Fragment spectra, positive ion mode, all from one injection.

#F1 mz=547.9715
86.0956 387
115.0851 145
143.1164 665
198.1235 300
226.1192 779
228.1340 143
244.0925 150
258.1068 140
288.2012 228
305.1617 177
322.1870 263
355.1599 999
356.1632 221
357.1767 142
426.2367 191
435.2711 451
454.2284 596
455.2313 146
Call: Small ions: 115.0851 C5H11N2O+, 86.0956 C5H12N+. Often a marker: 86.0956 (leucine or isoleucine immonium); isomers are possible. Formula: undetermined. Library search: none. Elutes at 4.7 min.

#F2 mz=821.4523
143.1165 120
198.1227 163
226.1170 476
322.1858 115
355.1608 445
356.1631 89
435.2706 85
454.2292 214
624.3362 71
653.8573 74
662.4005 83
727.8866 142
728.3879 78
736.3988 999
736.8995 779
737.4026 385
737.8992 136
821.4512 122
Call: Formula: undetermined. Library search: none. Elutes at 4.7 min.

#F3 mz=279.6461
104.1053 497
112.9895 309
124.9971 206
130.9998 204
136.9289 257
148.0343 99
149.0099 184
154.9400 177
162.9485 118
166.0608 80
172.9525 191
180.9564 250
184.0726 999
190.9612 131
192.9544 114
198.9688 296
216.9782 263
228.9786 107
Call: Likely inorganic or metal-containing ion. This scan alone may not settle the call. Elutes at 6.8 min.

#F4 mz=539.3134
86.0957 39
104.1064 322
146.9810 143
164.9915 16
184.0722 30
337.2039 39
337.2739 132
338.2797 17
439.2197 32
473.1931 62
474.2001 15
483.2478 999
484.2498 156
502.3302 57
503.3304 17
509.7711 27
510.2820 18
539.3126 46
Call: Neutral losses: C4H8 to 483.2478. Small ions: 104.1064 C5H14NO+. Often a marker: 104.1064 (choline); isomers are possible. Formula: undetermined. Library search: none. Elutes at 6.8 min.

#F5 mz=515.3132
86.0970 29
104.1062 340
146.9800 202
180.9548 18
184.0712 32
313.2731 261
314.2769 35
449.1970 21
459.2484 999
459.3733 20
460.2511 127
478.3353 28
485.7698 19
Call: Neutral losses: C4H8 to 459.2484. Small ions: 104.1062 C5H14NO+. Often a marker: 104.1062 (choline); isomers are possible. Formula: undetermined. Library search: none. Elutes at 7.0 min.

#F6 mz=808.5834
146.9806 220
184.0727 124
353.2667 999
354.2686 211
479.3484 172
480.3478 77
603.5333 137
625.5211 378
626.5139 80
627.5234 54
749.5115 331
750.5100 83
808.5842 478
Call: Probably PC 38:5, C46H82NO8P, as [M+H]+. Elutes at 8.3 min.
Peaks: 808.5842 = C46H83NO8P+ precursor; 749.5115 = C43H74O8P+ loss of C3H9N; 603.5333 = C39H71O4+; 479.3484 = C25H52O6P+; 353.2667 = C21H37O4+; 184.0727 = C5H15NO4P+

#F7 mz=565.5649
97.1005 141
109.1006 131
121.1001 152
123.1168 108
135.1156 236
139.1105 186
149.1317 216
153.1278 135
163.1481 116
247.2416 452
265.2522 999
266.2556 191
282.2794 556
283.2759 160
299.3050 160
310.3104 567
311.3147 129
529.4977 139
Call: Ion formula probably C36H73N2O2+. This scan alone may not settle the call. Elutes at 9.0 min.
Candidates for C36H72N2O2 [M+H]+, with the chance of each: N-[2-(hexadecanoylamino)ethyl]octadecanamide, CCCCCCCCCCCCCCCCCC(=O)NCCNC(=O)CCCCCCCCCCCCCCC: 0.24; N-[4-(hexadecanoylamino)butyl]hexadecanamide, CCCCCCCCCCCCCCCC(=O)NCCCCNC(=O)CCCCCCCCCCCCCCC: 0.11; something else: 0.65
Peaks: 310.3104 = C20H40NO+; 299.3050 = C18H39N2O+; 282.2794 = C18H36NO+; 265.2522 = C18H33O+; 247.2416 = C18H31+; 163.1481 = C12H19+; 149.1317 = C11H17+; 139.1105 = C9H15O+; 135.1156 = C10H15+; 123.1168 = C9H15+; 121.1001 = C9H13+; 109.1006 = C8H13+; 97.1005 = C7H13+

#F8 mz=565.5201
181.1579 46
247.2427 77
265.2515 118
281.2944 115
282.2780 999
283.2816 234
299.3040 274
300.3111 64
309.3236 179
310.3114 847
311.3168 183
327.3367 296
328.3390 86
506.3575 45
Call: The ion is C36H69O4+. This scan alone may not settle the call. Much of the strong signal is not assigned to this ion. Elutes at 9.0 min.

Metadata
Source given for the study: food metagenome
Acquired on: maXis
Preparation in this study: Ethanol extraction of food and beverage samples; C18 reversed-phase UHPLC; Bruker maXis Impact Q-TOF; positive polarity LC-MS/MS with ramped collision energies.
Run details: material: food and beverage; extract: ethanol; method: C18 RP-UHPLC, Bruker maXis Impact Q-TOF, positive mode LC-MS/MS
Study: Global Foodomics dataset 3500
